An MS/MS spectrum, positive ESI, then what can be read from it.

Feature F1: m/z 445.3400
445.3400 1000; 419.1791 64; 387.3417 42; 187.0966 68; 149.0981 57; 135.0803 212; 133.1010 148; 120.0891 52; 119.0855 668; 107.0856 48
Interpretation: Small ions: 133.1010 C10H13+, 119.0855 C9H11+, 107.0856 C8H11+. RT 5.7 min.

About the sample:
Listed for the study as a whole: Homo sapiens, Propionibacterium acnes
Instrument: Q Exactive
Preparation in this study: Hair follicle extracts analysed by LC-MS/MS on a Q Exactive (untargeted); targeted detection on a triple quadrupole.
Study design: Hair follicle extracts were analysed to detect propimycin, a cyclic peptide potentially produced by Propionibacterium acnes in skin pores. Untargeted LC-MS was combined with targeted analysis. Samples include patient follicle extracts, colony samples, blanks and standards.
Dataset: hair follicles propimycin detection
Keywords: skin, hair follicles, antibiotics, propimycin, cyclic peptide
